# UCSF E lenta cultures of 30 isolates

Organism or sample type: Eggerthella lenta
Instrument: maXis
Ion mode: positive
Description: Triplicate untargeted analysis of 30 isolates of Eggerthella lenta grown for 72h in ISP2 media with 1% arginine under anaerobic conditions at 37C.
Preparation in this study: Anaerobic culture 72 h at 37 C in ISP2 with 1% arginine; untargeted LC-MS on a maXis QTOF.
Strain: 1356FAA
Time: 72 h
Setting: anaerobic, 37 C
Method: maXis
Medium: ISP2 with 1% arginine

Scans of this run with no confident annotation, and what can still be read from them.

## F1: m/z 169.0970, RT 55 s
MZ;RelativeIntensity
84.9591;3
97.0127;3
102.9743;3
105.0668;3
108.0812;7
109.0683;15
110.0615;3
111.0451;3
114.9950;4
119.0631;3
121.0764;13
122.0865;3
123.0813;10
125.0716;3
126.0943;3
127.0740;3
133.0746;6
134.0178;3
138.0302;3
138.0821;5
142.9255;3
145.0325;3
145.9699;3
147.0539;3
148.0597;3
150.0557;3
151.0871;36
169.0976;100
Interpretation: Losses from the precursor: H2O to 151.0871, 2 H2O to 133.0746. Likely formula C8H12N2O2 ([M+H]+, ion C8H13N2O2+).

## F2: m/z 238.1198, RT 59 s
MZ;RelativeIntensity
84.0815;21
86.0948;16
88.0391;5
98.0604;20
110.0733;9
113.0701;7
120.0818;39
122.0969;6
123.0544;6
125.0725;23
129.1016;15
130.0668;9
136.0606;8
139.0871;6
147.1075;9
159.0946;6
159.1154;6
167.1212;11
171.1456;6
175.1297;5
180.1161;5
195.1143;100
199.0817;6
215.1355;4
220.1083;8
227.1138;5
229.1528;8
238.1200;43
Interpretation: Losses from the precursor: HNCO to 195.1143. Tentative composition C11H16N3O3+. A better scan would help confirm this.

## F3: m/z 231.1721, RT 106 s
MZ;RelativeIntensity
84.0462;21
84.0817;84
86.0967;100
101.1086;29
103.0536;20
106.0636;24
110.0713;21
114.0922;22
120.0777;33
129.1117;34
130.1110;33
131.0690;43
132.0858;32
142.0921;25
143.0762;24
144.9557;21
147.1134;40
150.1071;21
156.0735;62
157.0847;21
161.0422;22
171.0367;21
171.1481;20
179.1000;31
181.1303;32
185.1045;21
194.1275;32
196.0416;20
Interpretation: Low-mass fragments fit 114.0922 C6H12NO+, 103.0536 C8H7+, 86.0967 C5H12N+, 84.0817 C5H10N+. Possible markers: 86.0967 (leucine or isoleucine immonium), 84.0817 (lysine or pipecolate immonium). No confident formula. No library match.

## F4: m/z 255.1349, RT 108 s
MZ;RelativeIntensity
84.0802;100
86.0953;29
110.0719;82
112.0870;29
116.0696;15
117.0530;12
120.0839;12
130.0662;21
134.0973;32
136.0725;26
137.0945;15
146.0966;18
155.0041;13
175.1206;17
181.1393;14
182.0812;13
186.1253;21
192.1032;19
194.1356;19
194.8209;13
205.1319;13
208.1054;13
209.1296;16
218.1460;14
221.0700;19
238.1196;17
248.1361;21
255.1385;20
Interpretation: Losses from the precursor: CH2O2 to 209.1296. Likely formula C12H18N2O4 ([M+H]+, ion C12H19N2O4+). A better scan would help confirm this.

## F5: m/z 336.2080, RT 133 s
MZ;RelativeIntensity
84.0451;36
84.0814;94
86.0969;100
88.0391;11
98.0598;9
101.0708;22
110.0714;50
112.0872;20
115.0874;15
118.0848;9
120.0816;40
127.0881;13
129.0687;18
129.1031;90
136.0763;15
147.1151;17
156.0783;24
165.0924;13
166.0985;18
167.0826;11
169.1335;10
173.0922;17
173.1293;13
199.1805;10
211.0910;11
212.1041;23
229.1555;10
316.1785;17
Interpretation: Low-mass fragments fit 129.1031 C6H13N2O+, 120.0816 C8H10N+, 86.0969 C5H12N+, 84.0814 C5H10N+, 84.0451 C4H6NO+. Possible markers: 120.0816 (phenylalanine immonium), 86.0969 (leucine or isoleucine immonium), 84.0814 (lysine or pipecolate immonium). Ranked ion formulas (unconfirmed): C21H26N3O+ (score 0.55, explains 65%). If right, neutral C21H25N3O, [M+H]+. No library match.

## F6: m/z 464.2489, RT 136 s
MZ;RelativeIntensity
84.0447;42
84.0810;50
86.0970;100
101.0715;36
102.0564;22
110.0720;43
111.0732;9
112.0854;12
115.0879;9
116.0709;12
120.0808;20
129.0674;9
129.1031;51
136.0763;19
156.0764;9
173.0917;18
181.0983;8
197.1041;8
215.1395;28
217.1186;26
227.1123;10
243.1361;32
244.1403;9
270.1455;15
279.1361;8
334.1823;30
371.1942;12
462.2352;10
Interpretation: Tentative composition C20H35N5NaO6+. This ion alone may not settle the call.

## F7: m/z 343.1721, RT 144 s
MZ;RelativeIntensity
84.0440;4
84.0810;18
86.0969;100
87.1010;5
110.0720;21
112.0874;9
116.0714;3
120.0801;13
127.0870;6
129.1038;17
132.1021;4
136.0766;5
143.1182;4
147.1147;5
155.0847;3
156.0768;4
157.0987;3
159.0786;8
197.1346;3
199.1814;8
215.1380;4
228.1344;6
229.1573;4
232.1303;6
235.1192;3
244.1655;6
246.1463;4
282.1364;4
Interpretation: Low-mass fragments fit 136.0766 C8H10NO+, 86.0969 C5H12N+, 84.0810 C5H10N+. Possible markers: 86.0969 (leucine or isoleucine immonium), 84.0810 (lysine or pipecolate immonium). No confident formula. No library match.

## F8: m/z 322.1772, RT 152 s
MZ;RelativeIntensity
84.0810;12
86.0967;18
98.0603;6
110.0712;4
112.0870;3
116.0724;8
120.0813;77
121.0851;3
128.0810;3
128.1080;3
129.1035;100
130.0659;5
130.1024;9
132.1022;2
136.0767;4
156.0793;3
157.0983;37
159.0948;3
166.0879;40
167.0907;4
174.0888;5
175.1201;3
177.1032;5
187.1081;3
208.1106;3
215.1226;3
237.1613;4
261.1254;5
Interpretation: Likely formula C16H23N3O4 ([M+H]+, ion C16H24N3O4+).

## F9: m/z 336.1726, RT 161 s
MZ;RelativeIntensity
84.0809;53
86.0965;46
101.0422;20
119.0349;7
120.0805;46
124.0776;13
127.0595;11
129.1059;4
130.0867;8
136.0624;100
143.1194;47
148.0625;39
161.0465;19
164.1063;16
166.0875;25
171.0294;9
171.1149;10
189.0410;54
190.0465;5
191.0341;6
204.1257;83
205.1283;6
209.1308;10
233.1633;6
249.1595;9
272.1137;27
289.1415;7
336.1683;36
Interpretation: Low-mass fragments fit 166.0875 C9H12NO2+, 130.0867 C6H12NO2+, 120.0805 C8H10N+, 86.0965 C5H12N+, 84.0809 C5H10N+. Possible markers: 120.0805 (phenylalanine immonium), 86.0965 (leucine or isoleucine immonium), 84.0809 (lysine or pipecolate immonium). No confident formula. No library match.

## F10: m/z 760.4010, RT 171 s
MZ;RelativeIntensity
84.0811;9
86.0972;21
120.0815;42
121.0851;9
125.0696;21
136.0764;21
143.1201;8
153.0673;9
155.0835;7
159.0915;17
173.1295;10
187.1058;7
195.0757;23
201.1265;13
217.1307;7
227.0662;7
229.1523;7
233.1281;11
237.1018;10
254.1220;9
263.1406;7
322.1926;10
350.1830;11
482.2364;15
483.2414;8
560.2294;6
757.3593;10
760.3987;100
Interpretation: Low-mass fragments fit 159.0915 C10H11N2+, 136.0764 C8H10NO+, 120.0815 C8H10N+, 86.0972 C5H12N+, 84.0811 C5H10N+. Possible markers: 159.0915 (tryptophan immonium), 136.0764 (tyrosine immonium), 120.0815 (phenylalanine immonium). No confident formula. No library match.

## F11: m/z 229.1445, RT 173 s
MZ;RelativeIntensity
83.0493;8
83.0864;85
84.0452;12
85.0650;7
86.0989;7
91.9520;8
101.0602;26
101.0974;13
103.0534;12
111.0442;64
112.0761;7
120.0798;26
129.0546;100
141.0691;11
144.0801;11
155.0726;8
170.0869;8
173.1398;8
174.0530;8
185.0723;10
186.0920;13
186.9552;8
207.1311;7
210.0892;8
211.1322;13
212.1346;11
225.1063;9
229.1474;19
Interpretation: Losses from the precursor: C6H10O4 to 83.0864. Low-mass fragments fit 101.0602 C5H9O2+, 83.0864 C6H11+. No confident formula. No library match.

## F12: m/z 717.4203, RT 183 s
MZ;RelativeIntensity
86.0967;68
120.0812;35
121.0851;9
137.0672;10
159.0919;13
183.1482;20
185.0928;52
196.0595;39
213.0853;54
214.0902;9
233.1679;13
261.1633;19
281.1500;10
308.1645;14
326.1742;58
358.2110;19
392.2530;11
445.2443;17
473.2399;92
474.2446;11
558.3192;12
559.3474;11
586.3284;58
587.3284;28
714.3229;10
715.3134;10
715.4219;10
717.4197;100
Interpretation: Likely formula C36H56N6O9 ([M+H]+, ion C36H57N6O9+).

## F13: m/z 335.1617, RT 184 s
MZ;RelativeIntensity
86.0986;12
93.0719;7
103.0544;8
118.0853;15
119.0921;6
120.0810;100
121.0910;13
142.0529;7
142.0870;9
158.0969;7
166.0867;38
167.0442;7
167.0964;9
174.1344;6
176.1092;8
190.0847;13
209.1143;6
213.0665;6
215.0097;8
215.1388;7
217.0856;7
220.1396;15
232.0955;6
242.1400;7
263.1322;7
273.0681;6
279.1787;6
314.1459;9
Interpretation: Tentative composition C17H23N2O5+.

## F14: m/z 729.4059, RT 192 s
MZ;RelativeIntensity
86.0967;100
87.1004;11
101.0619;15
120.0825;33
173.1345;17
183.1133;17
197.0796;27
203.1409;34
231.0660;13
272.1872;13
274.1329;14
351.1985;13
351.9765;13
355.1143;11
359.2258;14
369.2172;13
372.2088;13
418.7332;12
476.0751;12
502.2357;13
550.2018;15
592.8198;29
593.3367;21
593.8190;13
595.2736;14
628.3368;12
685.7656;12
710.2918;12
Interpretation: Low-mass fragments fit 86.0967 C5H12N+. Possible markers: 86.0967 (leucine or isoleucine immonium). No confident formula. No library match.

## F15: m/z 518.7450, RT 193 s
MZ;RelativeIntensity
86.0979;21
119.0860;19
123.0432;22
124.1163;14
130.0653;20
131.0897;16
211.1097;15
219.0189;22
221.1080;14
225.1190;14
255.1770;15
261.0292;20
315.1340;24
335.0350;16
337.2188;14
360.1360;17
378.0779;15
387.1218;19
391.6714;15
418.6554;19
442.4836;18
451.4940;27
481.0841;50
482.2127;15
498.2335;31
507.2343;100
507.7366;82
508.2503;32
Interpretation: Low-mass fragments fit 130.0653 C9H8N+, 119.0860 C9H11+. Possible markers: 130.0653 (indole methylene). No confident formula. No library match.

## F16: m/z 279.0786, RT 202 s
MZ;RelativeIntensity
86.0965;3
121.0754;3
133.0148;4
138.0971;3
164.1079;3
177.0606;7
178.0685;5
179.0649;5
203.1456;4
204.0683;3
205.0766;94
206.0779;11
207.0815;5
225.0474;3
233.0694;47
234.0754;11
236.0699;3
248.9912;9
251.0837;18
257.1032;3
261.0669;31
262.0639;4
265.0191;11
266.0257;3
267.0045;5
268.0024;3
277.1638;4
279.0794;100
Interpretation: Losses from the precursor: H2O to 261.0669, CO to 251.0837. No confident formula. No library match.

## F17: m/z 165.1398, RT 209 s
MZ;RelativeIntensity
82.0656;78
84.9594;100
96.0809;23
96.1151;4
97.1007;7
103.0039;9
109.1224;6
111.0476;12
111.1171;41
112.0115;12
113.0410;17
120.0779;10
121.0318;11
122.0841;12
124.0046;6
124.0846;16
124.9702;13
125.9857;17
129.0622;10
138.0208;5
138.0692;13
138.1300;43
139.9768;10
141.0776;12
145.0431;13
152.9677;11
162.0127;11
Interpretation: Losses from the precursor: HCN to 138.1300. Tentative composition C10H17N2+. A better scan would help confirm this. Some main peaks are unassigned, so the spectrum may be mixed.

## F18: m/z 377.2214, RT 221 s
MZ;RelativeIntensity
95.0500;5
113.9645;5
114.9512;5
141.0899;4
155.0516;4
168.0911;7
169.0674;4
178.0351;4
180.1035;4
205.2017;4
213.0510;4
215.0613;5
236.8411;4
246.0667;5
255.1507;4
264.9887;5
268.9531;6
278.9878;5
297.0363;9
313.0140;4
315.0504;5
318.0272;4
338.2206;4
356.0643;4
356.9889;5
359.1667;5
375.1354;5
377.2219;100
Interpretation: Tentative composition C22H30N2NaO2+. This ion alone may not settle the call.

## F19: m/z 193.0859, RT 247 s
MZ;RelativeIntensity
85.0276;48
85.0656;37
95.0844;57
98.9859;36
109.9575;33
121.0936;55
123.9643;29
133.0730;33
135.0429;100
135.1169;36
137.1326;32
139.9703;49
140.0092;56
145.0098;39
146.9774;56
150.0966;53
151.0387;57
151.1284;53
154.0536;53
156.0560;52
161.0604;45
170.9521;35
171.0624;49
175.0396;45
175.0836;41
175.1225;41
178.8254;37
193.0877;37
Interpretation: Losses from the precursor: CH4O to 161.0604, C3H6 to 151.0387. Low-mass fragments fit 85.0656 C5H9O+. No confident formula. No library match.
